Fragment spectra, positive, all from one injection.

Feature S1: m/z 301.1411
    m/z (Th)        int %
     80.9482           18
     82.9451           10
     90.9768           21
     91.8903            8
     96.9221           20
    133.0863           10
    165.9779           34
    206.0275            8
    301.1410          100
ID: Composition C16H22NaO4+; not identified further. Another ion of the same compound would help confirm this. It comes off at 5.7 min.

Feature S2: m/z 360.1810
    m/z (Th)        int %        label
     83.0856            4     C6H11+
     90.9767            5
     95.0857            6     C7H11+
    105.0336           42     C7H5O+
    109.1013            9     C8H13+
    119.0857           12     C9H11+
    163.0753          100 C10H11O2+ loss of C10H15NO3
    164.0790            8
ID: [M+NH4]+ of C20H22O5; best candidate, uncertain: Di(propylene glycol) dibenzoate, CC(COCC(C)OC(=O)c1ccccc1)OC(=O)c1ccccc1. It comes off at 5.6 min.
Structure candidates for C20H22O5 [M+NH4]+, most likely first: Di(propylene glycol) dibenzoate, CC(COCC(C)OC(=O)c1ccccc1)OC(=O)c1ccccc1 (60%); 2-(2-benzoyloxypropoxy)propyl benzoate, CC(COC(=O)c1ccccc1)OCC(C)OC(=O)c1ccccc1 (14%); 2-(1-benzoyloxypropan-2-yloxy)propyl benzoate, CC(COC(=O)c1ccccc1)OC(C)COC(=O)c1ccccc1 (6%); 3-(3-benzoyloxypropoxy)propyl benzoate, O=C(OCCCOCCCOC(=O)c1ccccc1)c1ccccc1 (4%); none of these (16%)

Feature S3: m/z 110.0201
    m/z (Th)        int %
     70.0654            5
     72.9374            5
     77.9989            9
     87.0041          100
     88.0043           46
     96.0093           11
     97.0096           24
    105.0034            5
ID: Likely magnesium adduct ion: MgC2H4N3O+. It comes off at 5.8 min.

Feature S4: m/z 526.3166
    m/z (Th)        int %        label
     57.0704           17      C4H9+
     60.0448           13    C2H6NO+
     71.0858           16     C5H11+
     81.0700           11      C6H9+
     83.0856            9     C6H11+
     85.1013           11     C6H13+
     88.0393           97   C3H6NO2+
     95.0855           13     C7H11+
     97.1012            9     C7H13+
     98.9842           16     H4O4P+
    104.1071           32   C5H14NO+
    106.0499           48   C3H8NO3+
    155.0104           44   C3H8O5P+
    184.0734           28 C5H15NO4P+
    185.0770           10
    341.3049          100 C21H41O3+ loss of C3H8NO6P
    342.3084           33
    421.2711           10 C21H42O6P+ loss of C3H7NO3
ID: Tentatively the lipid LPS 18:0 (C24H48NO9P, [M+H]+). It comes off at 5.8 min.

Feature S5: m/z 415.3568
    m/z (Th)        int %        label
     57.0703            6      C4H9+
     69.0702            5      C5H9+
     71.0859            7     C5H11+
     90.9768            7
     95.0855            4     C7H11+
    109.1013            4     C8H13+
    119.0857           27     C9H11+
    151.0755          100   C9H11O2+
    152.0790            9
    165.0911            5  C10H13O2+
    177.0910            5  C11H13O2+
    191.1069           24  C12H15O2+
    205.1224            5  C13H17O2+
ID: Best ion formula, uncertain: C28H47O2+. It comes off at 5.9 min.
Structure candidates for C28H46O2 [M+H]+, most likely first: CC(C)=CCCC(C)CCCC(C)CCCC1(C)CCc2cc(O)c(C)c(C)c2O1 (18%); CC(C)=CCCC(C)CCCC(C)CCCC1(C)CCc2c(C)c(O)cc(C)c2O1 (16%); none of these (66%)

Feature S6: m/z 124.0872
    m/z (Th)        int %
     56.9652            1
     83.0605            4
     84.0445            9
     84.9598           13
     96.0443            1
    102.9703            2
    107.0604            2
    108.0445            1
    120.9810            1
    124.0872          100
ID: Best ion formula, uncertain: C6H10N3+. This spectrum alone may not be enough to confirm it. It comes off at 5.8 min.

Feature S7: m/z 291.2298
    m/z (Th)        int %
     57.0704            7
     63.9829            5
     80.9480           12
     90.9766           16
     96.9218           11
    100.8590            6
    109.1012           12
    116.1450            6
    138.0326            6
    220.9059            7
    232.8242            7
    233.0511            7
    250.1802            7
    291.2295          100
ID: Composition C17H32NaO2+; not identified further. Another ion of the same compound would help confirm this. It comes off at 5.6 min.

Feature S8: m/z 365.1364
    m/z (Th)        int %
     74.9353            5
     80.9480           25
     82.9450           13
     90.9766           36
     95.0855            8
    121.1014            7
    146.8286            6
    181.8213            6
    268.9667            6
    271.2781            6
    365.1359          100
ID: Best ion formula, uncertain: C20H22NaO5+. This scan alone may not settle the call. It comes off at 5.6 min.

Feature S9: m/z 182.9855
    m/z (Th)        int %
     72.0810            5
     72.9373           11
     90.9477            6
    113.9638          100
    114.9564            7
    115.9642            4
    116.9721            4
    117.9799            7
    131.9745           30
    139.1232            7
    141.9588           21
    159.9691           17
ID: Reads as inorganic or metal-containing ion. It comes off at 5.8 min.

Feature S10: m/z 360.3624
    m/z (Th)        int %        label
     55.0547           13      C4H7+
     67.0546           13      C5H7+
     69.0702           31      C5H9+
     81.0699           28      C6H9+
     83.0856           19     C6H11+
     95.0855           32     C7H11+
     97.1012           17     C7H13+
    101.0598           19
    105.0337           10
    109.1013           49     C8H13+
    111.1170           13     C8H15+
    119.0857          100     C9H11+
    120.0890           14
    123.1171           25     C9H15+
    137.1328           15    C10H17+
    163.0753           30
    240.2685           18 C16H34N+ loss of C9H12
    360.3624           49 C25H46N+ precursor
ID: Best ion formula, uncertain: C25H46N+. It comes off at 5.7 min.

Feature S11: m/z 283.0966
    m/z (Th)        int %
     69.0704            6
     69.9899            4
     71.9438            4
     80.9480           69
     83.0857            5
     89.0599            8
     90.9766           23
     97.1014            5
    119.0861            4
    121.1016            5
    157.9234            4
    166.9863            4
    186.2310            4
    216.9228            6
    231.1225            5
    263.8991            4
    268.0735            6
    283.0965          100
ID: Best ion formula, uncertain: C17H15O4+. This scan alone may not settle the call. It comes off at 5.6 min.

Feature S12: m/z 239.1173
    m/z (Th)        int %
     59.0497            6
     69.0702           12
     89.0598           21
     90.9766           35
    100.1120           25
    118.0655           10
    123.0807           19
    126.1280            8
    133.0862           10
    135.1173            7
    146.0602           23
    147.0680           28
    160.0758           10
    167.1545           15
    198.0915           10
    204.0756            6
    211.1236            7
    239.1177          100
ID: Best ion formula, uncertain: C15H15N2O+. This spectrum alone may not be enough to confirm it. It comes off at 5.7 min.

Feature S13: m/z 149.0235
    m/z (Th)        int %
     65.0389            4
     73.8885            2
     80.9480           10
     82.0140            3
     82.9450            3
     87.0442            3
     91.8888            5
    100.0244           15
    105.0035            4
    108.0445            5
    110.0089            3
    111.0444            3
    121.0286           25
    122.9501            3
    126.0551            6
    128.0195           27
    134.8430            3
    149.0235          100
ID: Composition C8H5O3+; not identified further. This scan alone may not settle the call. It comes off at 5.7 min.

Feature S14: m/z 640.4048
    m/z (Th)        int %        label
     76.9549            6
    115.0409            7
    128.8768            6
    151.0755          100   C9H11O2+
    175.0756           22  C11H11O2+
    191.1070           52  C12H15O2+
    192.1096            7
    195.0992            6
    205.1222            9  C13H17O2+
    217.0860            7  C13H13O3+
    247.0967           12  C14H15O4+
    291.0861            8  C15H15O6+
    429.3358           20  C28H45O3+
ID: Best ion formula, uncertain: C34H58NO10+. It comes off at 5.8 min.
Structure candidates for C34H54O10 [M+NH4]+, most likely first: Cc1c(OC2OC(C(=O)O)C(O)C(O)C2O)cc2c(c1C)OC(C)(CCCC(C)CCCC(C)CCCC(C)C(=O)O)CC2 (in silico) (7%); Cc1c(O)cc2c(c1C)OC(C)(CCCC(C)CCCC(C)CCCC(C)C(=O)OC1OC(C(=O)O)C(O)C(O)C1O)CC2 (in silico) (3%); none of these (90%)

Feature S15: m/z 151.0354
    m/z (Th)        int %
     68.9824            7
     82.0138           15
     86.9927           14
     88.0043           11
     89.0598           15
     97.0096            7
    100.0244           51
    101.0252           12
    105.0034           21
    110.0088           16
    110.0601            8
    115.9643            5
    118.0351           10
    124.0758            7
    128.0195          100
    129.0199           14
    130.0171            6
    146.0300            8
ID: Likely magnesium adduct ion: MgC5H7N2O2+. It comes off at 5.7 min.

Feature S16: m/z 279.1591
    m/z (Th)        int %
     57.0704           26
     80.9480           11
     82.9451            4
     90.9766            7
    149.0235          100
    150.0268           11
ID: Candidate ion formulas, none certain: C16H23O4+ 0.57. Top candidate: [M+H]+ of C16H22O4. If C16H23O4+: peaks explained: 149.0235 C8H5O3+, 57.0704 C4H9+. It comes off at 5.7 min.

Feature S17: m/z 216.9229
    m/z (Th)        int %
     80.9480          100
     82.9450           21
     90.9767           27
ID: Likely salt cluster ion: C2O2ClF3Na3+. It comes off at 5.6 min.

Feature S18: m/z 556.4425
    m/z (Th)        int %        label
     80.9480            6
     87.0441            5    C4H7O2+
     89.0597          100    C4H9O2+
     90.0631            4
     90.9767            8
     91.8884            4
    133.0862           71   C6H13O3+
    177.1121           14   C8H17O4+
    216.9224            5
    226.9516            6
    371.2277           16 C16H35O9+ loss of C12H27N
ID: Likely Octaethylene glycol monododecyl ether, CCCCCCCCCCCCOCCOCCOCCOCCOCCOCCOCCOCCO or a close isomer (C28H58O9, [M+NH4]+). It comes off at 5.9 min.
Structure candidates for C28H58O9 [M+NH4]+, most likely first: Octaethylene glycol monododecyl ether, CCCCCCCCCCCCOCCOCCOCCOCCOCCOCCOCCOCCO (72%); none of these (28%)

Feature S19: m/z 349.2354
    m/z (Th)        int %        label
     80.9481            9
     88.0191            5
     90.9767           12
    291.2293           57 C17H32NaO2+ loss of C2H2O2
    292.2333           11
    349.2356          100 C19H34NaO4+ precursor
ID: Best ion formula, uncertain: C19H34NaO4+. Another ion of the same compound would help confirm this. It comes off at 5.6 min.

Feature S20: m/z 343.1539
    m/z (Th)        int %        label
     67.0547            7      C5H7+
     80.9480           23
     81.0702           13      C6H9+
     82.9451           12
     89.0599            6
     90.9766           16
     93.0701            7      C7H9+
     95.0857           11     C7H11+
    105.0336           86     C7H5O+
    109.1015           12     C8H13+
    119.0859            7     C9H11+
    133.0863            8
    139.1124            6    C9H15O+
    163.0753          100 C10H11O2+ loss of C10H12O3
    164.0792           14
    173.1176            6 C9H17O3+ loss of C11H6O2
    277.2173            7
    307.2632            8
ID: [M+H]+ of C20H22O5; a weak lead is Di(propylene glycol) dibenzoate, CC(COCC(C)OC(=O)c1ccccc1)OC(=O)c1ccccc1 or something close to it. It comes off at 5.6 min.
Structure candidates for C20H22O5 [M+H]+, most likely first: Di(propylene glycol) dibenzoate, CC(COCC(C)OC(=O)c1ccccc1)OC(=O)c1ccccc1 (29%); 2-(2-benzoyloxypropoxy)propyl benzoate, CC(COC(=O)c1ccccc1)OCC(C)OC(=O)c1ccccc1 (18%); 3-(3-benzoyloxypropoxy)propyl benzoate, O=C(OCCCOCCCOC(=O)c1ccccc1)c1ccccc1 (9%); 1-(1-benzoyloxypropoxy)propyl benzoate, CCC(OC(=O)c1ccccc1)OC(CC)OC(=O)c1ccccc1 (4%); none of these (40%)

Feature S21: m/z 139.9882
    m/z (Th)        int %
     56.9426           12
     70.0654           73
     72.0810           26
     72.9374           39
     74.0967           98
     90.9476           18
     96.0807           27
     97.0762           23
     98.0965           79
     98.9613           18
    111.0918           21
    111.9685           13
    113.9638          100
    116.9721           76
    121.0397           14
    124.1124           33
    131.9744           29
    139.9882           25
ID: Reads as inorganic or metal-containing ion. This scan alone may not settle the call. It comes off at 5.8 min.

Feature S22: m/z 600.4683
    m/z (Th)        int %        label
     87.0443            6    C4H7O2+
     89.0597          100    C4H9O2+
    133.0862           53   C6H13O3+
    177.1125           14   C8H17O4+
    415.2534            9 C18H39O10+ loss of C12H27N
ID: Likely Polidocanol, CCCCCCCCCCCCOCCOCCOCCOCCOCCOCCOCCOCCOCCO or a close isomer (C30H62O10, [M+NH4]+). It comes off at 5.9 min.
Structure candidates for C30H62O10 [M+NH4]+, most likely first: Polidocanol, CCCCCCCCCCCCOCCOCCOCCOCCOCCOCCOCCOCCOCCO (84%); none of these (16%)

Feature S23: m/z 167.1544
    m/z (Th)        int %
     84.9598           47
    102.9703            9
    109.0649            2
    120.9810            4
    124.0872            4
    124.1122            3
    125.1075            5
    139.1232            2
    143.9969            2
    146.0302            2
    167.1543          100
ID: Best ion formula, uncertain: C10H19N2+. This spectrum alone may not be enough to confirm it. It comes off at 5.8 min.

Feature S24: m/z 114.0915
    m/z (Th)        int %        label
     55.0547            9 C4H7+ loss of C2H5NO
     58.0656           13 C3H8N+ loss of C3H4O
     68.0499            5 C4H6N+ loss of C2H6O
     69.0702            6 C5H9+ loss of CH3NO
     70.0654           31 C4H8N+ loss of C2H4O
     71.0294           29
     72.0282            5
     72.0810           84 C4H10N+ loss of C2H2O
     72.9373            7
     73.0762            6
     74.0967           21
     79.0543            6 C6H7+ loss of H2O + NH3
     80.0345            6
     86.0603            5 C4H8NO+ loss of C2H4
     96.0807           26 C6H10N+ loss of H2O
     97.0649            5 C6H9O+ loss of NH3
     98.0965           14
    114.0915          100 C6H12NO+ precursor
ID: C6H12NO+; most likely C6H11NO as [M+H]+. No structure assigned. It comes off at 5.8 min.
Structure candidates for C6H11NO [M+H]+, most likely first: 3-iminohexan-2-one, CCCC(=N)C(C)=O (8%); 2-Acetylpyrrolidine, CC(=O)C1CCCN1 (5%); 5-iminohexan-2-one, CC(=N)CCC(C)=O (3%); none of these (84%)

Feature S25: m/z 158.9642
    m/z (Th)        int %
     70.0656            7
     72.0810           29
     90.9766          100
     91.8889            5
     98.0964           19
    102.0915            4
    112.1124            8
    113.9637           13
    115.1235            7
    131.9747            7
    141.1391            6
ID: Unassigned. It comes off at 5.7 min.

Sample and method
Sample origin: Mus musculus
MS platform: Q Exactive
Study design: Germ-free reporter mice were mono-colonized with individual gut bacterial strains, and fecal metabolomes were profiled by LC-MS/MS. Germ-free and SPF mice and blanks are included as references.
Treatment: mono-colonized with Streptococcus mitis
Material: feces
Dataset: Mono-Colonized GF Reporter Mice
Repository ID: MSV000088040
